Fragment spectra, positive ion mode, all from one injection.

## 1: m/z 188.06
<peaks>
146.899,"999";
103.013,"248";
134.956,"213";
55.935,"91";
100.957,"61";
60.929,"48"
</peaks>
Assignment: Likely inorganic or metal-containing ion. This scan alone may not settle the call. Elutes at 83 s.

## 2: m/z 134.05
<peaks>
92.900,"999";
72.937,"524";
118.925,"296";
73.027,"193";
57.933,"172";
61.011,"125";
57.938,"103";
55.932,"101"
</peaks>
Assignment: Likely inorganic or metal-containing ion. Elutes at 84 s.

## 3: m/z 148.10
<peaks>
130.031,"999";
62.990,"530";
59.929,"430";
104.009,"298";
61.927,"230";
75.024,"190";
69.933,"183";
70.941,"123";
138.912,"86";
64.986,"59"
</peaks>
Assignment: Likely inorganic or metal-containing ion. This scan alone may not settle the call. Elutes at 84 s.

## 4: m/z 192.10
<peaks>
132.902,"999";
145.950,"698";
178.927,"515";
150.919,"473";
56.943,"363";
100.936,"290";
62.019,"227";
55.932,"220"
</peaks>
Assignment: Likely inorganic or metal-containing ion. This scan alone may not settle the call. Elutes at 84 s.

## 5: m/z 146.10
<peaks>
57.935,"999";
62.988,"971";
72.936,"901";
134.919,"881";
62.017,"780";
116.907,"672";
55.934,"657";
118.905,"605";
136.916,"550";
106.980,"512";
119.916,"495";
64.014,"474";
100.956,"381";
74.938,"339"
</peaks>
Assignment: Likely inorganic or metal-containing ion. This scan alone may not settle the call. Elutes at 84 s.

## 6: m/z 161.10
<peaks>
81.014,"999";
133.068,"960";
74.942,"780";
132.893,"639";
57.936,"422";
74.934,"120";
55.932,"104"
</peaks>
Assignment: Likely inorganic or metal-containing ion. This scan alone may not settle the call. Elutes at 84 s.

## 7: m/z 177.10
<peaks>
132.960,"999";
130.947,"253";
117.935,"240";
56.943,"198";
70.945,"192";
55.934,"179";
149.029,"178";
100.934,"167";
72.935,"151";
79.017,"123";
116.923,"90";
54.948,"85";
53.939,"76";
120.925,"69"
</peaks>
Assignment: Likely inorganic or metal-containing ion. Elutes at 84 s.

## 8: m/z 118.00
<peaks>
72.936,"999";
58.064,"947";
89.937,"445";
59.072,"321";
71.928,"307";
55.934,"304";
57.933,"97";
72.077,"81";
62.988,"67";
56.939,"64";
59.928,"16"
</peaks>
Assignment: Likely inorganic or metal-containing ion. Elutes at 84 s.

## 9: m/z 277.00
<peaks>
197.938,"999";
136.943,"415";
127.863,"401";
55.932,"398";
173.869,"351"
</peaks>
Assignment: Likely inorganic or metal-containing ion. This scan alone may not settle the call. Elutes at 85 s.

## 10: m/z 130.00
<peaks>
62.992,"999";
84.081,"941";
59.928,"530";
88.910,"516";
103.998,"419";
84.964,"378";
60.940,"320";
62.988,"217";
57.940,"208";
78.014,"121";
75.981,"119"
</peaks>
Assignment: Likely inorganic or metal-containing ion. This scan alone may not settle the call. Elutes at 85 s.

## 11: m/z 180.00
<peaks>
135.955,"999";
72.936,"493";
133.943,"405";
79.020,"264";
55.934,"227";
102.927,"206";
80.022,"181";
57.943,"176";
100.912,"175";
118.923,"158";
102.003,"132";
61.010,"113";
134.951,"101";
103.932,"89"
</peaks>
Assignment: Likely inorganic or metal-containing ion. Elutes at 85 s.

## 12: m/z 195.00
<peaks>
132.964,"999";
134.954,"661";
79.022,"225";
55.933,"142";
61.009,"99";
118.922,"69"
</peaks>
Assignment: Likely inorganic or metal-containing ion. This scan alone may not settle the call. Elutes at 85 s.

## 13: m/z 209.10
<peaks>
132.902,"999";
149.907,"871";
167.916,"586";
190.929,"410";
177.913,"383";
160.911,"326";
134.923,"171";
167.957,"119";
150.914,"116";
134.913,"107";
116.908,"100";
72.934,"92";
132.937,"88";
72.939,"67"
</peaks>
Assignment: Likely inorganic or metal-containing ion. Elutes at 85 s.

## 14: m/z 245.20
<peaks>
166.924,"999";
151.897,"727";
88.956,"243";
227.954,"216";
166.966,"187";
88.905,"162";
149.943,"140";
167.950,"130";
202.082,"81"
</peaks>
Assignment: Likely inorganic or metal-containing ion. Elutes at 85 s.

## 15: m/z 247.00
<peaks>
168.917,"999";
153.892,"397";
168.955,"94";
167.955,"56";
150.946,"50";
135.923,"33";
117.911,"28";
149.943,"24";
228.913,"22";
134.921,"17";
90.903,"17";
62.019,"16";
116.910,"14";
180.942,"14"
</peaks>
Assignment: Likely inorganic or metal-containing ion. Elutes at 85 s.

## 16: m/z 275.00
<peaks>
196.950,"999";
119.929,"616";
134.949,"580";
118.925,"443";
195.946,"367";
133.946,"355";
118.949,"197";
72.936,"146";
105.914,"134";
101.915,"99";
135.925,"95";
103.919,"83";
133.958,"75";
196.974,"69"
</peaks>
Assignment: Likely inorganic or metal-containing ion. Elutes at 85 s.

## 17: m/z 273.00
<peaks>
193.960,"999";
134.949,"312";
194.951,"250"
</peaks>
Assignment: Likely inorganic or metal-containing ion. This scan alone may not settle the call. Elutes at 85 s.

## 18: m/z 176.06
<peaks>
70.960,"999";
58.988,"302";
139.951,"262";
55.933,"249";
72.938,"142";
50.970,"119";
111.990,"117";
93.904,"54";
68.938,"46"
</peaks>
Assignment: Likely inorganic or metal-containing ion. This scan alone may not settle the call. Elutes at 86 s.

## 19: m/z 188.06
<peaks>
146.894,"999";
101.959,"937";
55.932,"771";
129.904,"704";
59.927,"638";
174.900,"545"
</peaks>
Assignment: Likely inorganic or metal-containing ion. This scan alone may not settle the call. Elutes at 86 s.

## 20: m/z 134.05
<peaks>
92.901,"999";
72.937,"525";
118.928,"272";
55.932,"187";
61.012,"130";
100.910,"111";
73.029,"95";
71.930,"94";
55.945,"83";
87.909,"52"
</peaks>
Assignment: Likely inorganic or metal-containing ion. This scan alone may not settle the call. Elutes at 86 s.

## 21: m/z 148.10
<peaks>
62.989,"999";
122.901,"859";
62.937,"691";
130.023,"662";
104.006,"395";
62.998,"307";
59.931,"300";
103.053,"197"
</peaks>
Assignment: Likely inorganic or metal-containing ion. This scan alone may not settle the call. Elutes at 86 s.

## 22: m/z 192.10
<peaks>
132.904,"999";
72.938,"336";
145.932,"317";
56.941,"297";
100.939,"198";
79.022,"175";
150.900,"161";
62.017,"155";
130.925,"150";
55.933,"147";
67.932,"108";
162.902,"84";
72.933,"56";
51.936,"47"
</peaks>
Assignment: Likely inorganic or metal-containing ion. This scan alone may not settle the call. Elutes at 86 s.

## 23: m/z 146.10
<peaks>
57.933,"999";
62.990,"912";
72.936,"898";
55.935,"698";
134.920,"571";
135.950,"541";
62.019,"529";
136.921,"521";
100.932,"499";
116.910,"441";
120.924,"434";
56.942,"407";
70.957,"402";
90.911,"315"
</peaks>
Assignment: Likely inorganic or metal-containing ion. This scan alone may not settle the call. Elutes at 87 s.

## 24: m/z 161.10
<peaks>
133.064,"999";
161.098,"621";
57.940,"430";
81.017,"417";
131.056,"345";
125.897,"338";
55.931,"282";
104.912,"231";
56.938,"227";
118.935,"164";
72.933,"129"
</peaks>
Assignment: Likely inorganic or metal-containing ion. This scan alone may not settle the call. Elutes at 87 s.

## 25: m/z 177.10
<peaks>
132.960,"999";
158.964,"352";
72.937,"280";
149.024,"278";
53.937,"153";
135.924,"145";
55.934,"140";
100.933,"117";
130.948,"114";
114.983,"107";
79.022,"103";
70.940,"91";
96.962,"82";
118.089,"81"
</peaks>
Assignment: Likely inorganic or metal-containing ion. Elutes at 87 s.

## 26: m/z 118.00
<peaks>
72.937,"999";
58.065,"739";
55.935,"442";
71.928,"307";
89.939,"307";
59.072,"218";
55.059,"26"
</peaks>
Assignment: Likely inorganic or metal-containing ion. Elutes at 87 s.

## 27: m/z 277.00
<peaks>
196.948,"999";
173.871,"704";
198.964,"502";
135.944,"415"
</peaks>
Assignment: Likely inorganic or metal-containing ion. This scan alone may not settle the call. Elutes at 87 s.

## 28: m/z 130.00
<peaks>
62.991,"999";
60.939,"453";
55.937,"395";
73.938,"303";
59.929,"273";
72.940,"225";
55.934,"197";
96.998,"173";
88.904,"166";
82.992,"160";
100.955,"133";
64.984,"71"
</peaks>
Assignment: Likely inorganic or metal-containing ion. This scan alone may not settle the call. Elutes at 87 s.

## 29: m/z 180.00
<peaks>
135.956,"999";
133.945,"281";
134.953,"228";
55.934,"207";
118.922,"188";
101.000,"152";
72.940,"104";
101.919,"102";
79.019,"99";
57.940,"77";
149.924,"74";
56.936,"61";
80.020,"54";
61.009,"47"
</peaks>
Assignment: Likely inorganic or metal-containing ion. Elutes at 87 s.

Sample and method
Mass spectrometer: ABI Sciex 5600 TripleTOF
This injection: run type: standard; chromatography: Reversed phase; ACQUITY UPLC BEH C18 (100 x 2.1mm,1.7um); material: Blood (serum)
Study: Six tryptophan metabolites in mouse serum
